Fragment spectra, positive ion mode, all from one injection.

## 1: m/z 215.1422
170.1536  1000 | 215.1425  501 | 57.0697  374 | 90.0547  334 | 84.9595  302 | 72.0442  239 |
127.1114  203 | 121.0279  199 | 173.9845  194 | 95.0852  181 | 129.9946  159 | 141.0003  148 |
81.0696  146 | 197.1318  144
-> Losses from the precursor: H2O to 197.1318. Small ions: 127.1114 C8H15O+, 95.0852 C7H11+, 81.0696 C6H9+, 57.0697 C4H9+. Retention 832 s.

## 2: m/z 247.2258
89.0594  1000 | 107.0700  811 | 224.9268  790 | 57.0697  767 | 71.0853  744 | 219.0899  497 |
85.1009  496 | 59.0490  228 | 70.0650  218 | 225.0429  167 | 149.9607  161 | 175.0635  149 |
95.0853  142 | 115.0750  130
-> Small ions: 107.0700 C4H11O3+, 89.0594 C4H9O2+, 85.1009 C6H13+, 71.0853 C5H11+, 59.0490 C3H7O+, 57.0697 C4H9+. Often a marker: 89.0594 (polyethylene glycol unit); isomers are possible. Retention 862 s.

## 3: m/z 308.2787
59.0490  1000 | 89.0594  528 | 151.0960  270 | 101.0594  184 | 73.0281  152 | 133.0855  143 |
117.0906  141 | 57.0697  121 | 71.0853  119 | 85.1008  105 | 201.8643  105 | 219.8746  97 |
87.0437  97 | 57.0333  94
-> Tentatively 2-[2-(2-decoxyethoxy)ethoxy]ethanol, CCCCCCCCCCOCCOCCOCCO or a related isomer (C16H34O4, [M+NH4]+). Class: Organooxygen compounds. (p = 0.51). Retention 861 s.
Annotated peaks: 151.0960 C6H15O4+; 117.0906 C6H13O2+; 101.0594 C5H9O2+; 87.0437 C4H7O2+; 85.1008 C6H13+; 73.0281 C3H5O2+; 71.0853 C5H11+; 59.0490 C3H7O+; 57.0697 C4H9+; 57.0333 C3H5O+
Possible structures for C16H34O4 [M+NH4]+ (probability): 0.14 2-[2-(2-decoxyethoxy)ethoxy]ethanol, CCCCCCCCCCOCCOCCOCCO; 0.86 something else

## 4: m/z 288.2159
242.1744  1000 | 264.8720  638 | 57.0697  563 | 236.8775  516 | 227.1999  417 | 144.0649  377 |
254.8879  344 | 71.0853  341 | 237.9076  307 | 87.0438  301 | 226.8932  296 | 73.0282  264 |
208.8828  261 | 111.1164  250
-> Best ion formula, uncertain: C15H30NO4+. (p = 0.75). Retention 882 s.
Annotated peaks: 242.1744 C13H24NO3+; 227.1999 C14H27O2+; 144.0649 C6H10NO3+; 111.1164 C8H15+; 87.0438 C4H7O2+; 73.0282 C3H5O2+; 71.0853 C5H11+; 57.0697 C4H9+

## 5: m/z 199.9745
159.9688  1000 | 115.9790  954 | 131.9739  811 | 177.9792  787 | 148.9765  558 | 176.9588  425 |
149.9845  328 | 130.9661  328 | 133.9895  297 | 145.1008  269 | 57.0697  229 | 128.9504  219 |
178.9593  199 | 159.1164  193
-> Likely inorganic or metal-containing ion. (p = 0.80). Retention 847 s.

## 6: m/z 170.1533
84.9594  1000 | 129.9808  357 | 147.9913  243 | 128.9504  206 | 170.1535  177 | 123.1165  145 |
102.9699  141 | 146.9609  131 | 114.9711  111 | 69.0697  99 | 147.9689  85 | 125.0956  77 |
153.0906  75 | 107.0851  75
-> Likely formula C10H16O ([M+NH4]+, ion C10H20NO+). Some main peaks are unassigned, so the spectrum may be mixed. Retention 876 s.

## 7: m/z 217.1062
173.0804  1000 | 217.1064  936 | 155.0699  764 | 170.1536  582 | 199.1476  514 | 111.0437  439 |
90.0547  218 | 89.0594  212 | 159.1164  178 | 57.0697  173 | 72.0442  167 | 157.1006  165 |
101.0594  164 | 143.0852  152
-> Tentatively Lactone G (AA-DEG), O=C1CCCCC(=O)OCCOCCO1 or a related isomer (C10H16O5, [M+H]+). (p = 0.53). Retention 830 s.
Annotated peaks: 217.1064 C10H17O5+ (precursor); 173.0804 C8H13O4+; 155.0699 C8H11O3+; 111.0437 C6H7O2+; 101.0594 C5H9O2+; 89.0594 C4H9O2+; 57.0697 C4H9+
Possible structures for C10H16O5 [M+H]+ (probability): 0.25 Lactone G (AA-DEG), O=C1CCCCC(=O)OCCOCCO1; 0.75 something else

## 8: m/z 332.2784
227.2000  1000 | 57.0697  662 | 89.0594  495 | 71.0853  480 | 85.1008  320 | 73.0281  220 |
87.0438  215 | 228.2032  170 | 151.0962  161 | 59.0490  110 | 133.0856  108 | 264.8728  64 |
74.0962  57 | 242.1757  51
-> Best ion formula, uncertain: C18H38NO4+. (p = 0.55). Retention 865 s.
Annotated peaks: 227.2000 C14H27O2+; 151.0962 C6H15O4+; 87.0438 C4H7O2+; 85.1008 C6H13+; 74.0962 C4H12N+; 73.0281 C3H5O2+; 71.0853 C5H11+; 59.0490 C3H7O+; 57.0697 C4H9+

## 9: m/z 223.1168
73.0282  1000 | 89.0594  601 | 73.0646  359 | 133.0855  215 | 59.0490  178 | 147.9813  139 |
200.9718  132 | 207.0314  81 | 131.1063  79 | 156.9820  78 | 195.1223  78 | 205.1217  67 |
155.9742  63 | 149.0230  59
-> Tentatively 2-[2-[2-(2-hydroxyethoxy)ethoxy]ethoxy]ethyl formate, O=COCCOCCOCCOCCO (C9H18O6, [M+H]+). (p = 0.50). Retention 853 s.
Annotated peaks: 195.1223 C8H19O5+; 133.0855 C6H13O3+; 131.1063 C7H15O2+; 89.0594 C4H9O2+; 73.0646 C4H9O+; 73.0282 C3H5O2+; 59.0490 C3H7O+
Possible structures for C9H18O6 [M+H]+ (probability): 0.50 2-[2-[2-(2-hydroxyethoxy)ethoxy]ethoxy]ethyl formate, O=COCCOCCOCCOCCO; 0.50 something else

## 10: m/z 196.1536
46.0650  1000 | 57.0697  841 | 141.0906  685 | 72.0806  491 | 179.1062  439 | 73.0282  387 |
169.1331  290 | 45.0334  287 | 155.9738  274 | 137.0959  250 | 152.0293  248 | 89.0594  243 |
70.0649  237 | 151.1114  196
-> Best ion formula, uncertain: C8H22NO4+. This spectrum alone may not be enough to confirm it. (p = 0.77). Retention 858 s.
Annotated peaks: 89.0594 C4H9O2+; 73.0282 C3H5O2+; 57.0697 C4H9+; 45.0334 C2H5O+

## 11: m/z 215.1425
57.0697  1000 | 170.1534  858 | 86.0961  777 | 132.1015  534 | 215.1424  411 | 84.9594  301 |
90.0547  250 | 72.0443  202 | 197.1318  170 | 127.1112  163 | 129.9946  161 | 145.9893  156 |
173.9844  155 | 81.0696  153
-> Losses from the precursor: H2O to 197.1318. Small ions: 81.0696 C6H9+, 57.0697 C4H9+. Retention 877 s.

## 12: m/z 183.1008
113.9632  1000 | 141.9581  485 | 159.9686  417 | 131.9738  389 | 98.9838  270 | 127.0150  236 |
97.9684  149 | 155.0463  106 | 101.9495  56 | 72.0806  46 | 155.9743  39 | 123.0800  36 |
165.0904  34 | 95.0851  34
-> Best ion formula, uncertain: C10H15O3+. This spectrum alone may not be enough to confirm it. Some main peaks are unassigned, so the spectrum may be mixed. Retention 882 s.

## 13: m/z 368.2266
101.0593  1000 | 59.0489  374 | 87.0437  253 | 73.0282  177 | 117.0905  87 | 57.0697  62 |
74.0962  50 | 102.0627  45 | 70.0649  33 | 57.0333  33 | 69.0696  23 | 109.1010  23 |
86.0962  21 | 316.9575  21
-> Tentatively C(COCCOCCOCC1CO1)OCCOCCOCC1CO1 or a related isomer (C16H30O8, [M+NH4]+). (p = 0.51). Retention 875 s.
Annotated peaks: 117.0905 C6H13O2+; 101.0593 C5H9O2+; 87.0437 C4H7O2+; 73.0282 C3H5O2+; 59.0489 C3H7O+; 57.0697 C4H9+
Possible structures for C16H30O8 [M+NH4]+ (probability): 0.26 C(COCCOCCOCC1CO1)OCCOCCOCC1CO1; 0.06 CCOC(=O)CCOCCOCCOCCOCCC(=O)OCC; 0.68 something else

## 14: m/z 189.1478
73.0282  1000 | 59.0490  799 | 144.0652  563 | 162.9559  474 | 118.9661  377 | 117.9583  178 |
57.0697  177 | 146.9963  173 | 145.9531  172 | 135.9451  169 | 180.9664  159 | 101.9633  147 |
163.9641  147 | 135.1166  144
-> Likely formula C10H20O3 ([M+H]+, ion C10H21O3+). Some main peaks are unassigned, so the spectrum may be mixed. Retention 853 s.

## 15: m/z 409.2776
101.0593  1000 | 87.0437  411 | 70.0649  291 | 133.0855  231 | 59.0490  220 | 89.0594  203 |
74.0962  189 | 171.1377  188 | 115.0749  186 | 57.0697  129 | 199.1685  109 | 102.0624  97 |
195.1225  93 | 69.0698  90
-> Small ions: 171.1377 C10H19O2+, 133.0855 C6H13O3+, 115.0749 C6H11O2+, 101.0593 C5H9O2+, 89.0594 C4H9O2+, 87.0437 C4H7O2+, 74.0962 C4H12N+, 70.0649 C4H8N+, 69.0698 C5H9+, 59.0490 C3H7O+, 57.0697 C4H9+. Often a marker: 133.0855 (polyethylene glycol unit), 89.0594 (polyethylene glycol unit), 70.0649 (proline immonium); isomers are possible. Retention 834 s.

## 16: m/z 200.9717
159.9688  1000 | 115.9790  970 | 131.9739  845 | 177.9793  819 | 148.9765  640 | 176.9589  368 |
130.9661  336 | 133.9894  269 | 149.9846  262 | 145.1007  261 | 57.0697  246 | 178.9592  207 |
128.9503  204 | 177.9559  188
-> Likely inorganic or metal-containing ion. (p = 0.80). Retention 848 s.

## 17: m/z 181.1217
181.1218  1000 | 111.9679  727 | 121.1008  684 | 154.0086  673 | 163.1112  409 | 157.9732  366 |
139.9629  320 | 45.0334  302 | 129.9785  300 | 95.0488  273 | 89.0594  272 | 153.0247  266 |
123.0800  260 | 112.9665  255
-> Likely formula C11H16O2 ([M+H]+, ion C11H17O2+). Retention 862 s.

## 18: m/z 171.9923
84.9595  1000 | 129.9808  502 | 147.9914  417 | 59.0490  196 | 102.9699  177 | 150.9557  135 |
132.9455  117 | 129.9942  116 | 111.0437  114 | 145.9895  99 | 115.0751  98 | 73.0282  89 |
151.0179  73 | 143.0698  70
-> Losses from the precursor: C2H2O to 129.9808. Retention 842 s.

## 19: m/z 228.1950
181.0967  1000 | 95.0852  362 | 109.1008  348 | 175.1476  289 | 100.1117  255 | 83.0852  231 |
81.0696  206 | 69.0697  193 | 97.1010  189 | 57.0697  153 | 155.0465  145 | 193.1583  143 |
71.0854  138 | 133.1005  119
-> The ion is C13H26NO2+. (p = 1.00). Retention 860 s.
Annotated peaks: 193.1583 C13H21O+; 175.1476 C13H19+; 133.1005 C10H13+; 109.1008 C8H13+; 97.1010 C7H13+; 95.0852 C7H11+; 83.0852 C6H11+; 81.0696 C6H9+; 71.0854 C5H11+; 69.0697 C5H9+; 57.0697 C4H9+

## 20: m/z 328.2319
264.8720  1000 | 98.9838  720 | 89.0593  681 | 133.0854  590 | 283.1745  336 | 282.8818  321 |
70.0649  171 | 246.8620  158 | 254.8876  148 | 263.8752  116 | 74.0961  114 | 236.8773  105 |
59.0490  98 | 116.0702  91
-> Best ion formula, uncertain: C14H34NO7+. Some main peaks are unassigned, so the spectrum may be mixed. Retention 872 s.

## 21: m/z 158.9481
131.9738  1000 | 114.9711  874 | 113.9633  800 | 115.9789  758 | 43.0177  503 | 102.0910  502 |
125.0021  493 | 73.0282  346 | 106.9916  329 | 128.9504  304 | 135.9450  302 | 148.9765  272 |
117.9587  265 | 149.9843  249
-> Reads as iron adduct ion (FeC2H3N2O3+). (p = 0.97). Retention 866 s.

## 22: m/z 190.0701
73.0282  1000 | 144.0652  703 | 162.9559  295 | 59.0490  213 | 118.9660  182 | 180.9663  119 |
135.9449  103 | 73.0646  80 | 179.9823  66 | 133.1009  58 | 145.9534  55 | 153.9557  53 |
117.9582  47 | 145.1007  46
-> Likely formula C7H11NO5 ([M+H]+, ion C7H12NO5+). (p = 0.88). Retention 847 s.
Annotated peaks: 144.0652 C6H10NO3+; 73.0646 C4H9O+; 73.0282 C3H5O2+; 59.0490 C3H7O+

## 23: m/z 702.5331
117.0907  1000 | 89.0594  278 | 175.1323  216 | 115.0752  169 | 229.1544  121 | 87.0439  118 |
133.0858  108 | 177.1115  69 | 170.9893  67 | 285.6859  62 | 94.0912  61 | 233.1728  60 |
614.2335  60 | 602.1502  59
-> Likely formula C35H72O12 ([M+NH4]+, ion C35H76NO12+). Class: Organooxygen compounds. (p = 0.79). Retention 840 s.
Annotated peaks: 177.1115 C8H17O4+; 175.1323 C9H19O3+; 133.0858 C6H13O3+; 117.0907 C6H13O2+; 115.0752 C6H11O2+; 89.0594 C4H9O2+; 87.0439 C4H7O2+

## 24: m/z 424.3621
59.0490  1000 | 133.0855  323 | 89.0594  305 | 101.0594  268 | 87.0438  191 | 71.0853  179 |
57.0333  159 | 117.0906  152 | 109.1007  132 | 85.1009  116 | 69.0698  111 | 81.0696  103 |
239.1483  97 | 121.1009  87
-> Likely formula C22H46O6 ([M+NH4]+, ion C22H50NO6+). This scan alone may not settle the call. (p = 0.83). Retention 844 s.
Annotated peaks: 239.1483 C10H23O6+; 121.1009 C9H13+; 117.0906 C6H13O2+; 109.1007 C8H13+; 101.0594 C5H9O2+; 87.0438 C4H7O2+; 85.1009 C6H13+; 81.0696 C6H9+; 71.0853 C5H11+; 69.0698 C5H9+; 59.0490 C3H7O+; 57.0333 C3H5O+

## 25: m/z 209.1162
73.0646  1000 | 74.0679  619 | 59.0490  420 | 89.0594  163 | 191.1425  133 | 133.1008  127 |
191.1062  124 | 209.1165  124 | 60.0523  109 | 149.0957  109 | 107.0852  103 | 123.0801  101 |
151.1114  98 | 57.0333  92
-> Likely formula C12H16O3 ([M+H]+, ion C12H17O3+). (p = 0.86). Retention 842 s.
Annotated peaks: 209.1165 C12H17O3+ (precursor); 191.1062 C12H15O2+; 151.1114 C10H15O+; 149.0957 C10H13O+; 133.1008 C10H13+; 123.0801 C8H11O+; 107.0852 C8H11+; 73.0646 C4H9O+; 59.0490 C3H7O+; 57.0333 C3H5O+

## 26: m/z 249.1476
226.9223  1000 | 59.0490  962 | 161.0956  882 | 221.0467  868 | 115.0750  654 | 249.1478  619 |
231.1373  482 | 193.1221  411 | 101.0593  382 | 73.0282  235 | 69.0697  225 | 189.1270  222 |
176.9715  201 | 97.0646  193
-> Likely formula C15H20O3 ([M+H]+, ion C15H21O3+). (p = 0.89). Retention 863 s.
Annotated peaks: 249.1478 C15H21O3+ (precursor); 231.1373 C15H19O2+; 193.1221 C12H17O2+; 189.1270 C13H17O+; 161.0956 C11H13O+; 115.0750 C6H11O2+; 101.0593 C5H9O2+; 97.0646 C6H9O+; 73.0282 C3H5O2+; 69.0697 C5H9+; 59.0490 C3H7O+

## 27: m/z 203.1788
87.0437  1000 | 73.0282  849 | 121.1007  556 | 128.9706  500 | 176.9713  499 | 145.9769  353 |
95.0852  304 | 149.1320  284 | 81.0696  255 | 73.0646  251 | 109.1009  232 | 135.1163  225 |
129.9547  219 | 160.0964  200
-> The ion is C15H23+. Some main peaks are unassigned, so the spectrum may be mixed. Retention 866 s.

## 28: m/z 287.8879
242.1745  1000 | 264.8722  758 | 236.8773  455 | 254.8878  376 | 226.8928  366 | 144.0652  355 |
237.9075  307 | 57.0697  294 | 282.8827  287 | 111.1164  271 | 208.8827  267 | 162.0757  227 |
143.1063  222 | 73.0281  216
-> Small ions: 73.0281 C3H5O2+, 57.0697 C4H9+. Retention 883 s.

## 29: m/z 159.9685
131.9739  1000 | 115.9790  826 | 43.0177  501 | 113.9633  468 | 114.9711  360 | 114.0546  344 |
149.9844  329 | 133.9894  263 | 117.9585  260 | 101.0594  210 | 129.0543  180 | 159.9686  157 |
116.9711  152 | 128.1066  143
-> Reads as iron adduct ion (FeC3H6NO3+). (p = 0.97). Retention 882 s.

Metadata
Source: Archangium primigenium
Instrument: Orbitrap Fusion
Method: Orbitrap Fusion
Project: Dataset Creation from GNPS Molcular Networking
Tags: Archangium
MassIVE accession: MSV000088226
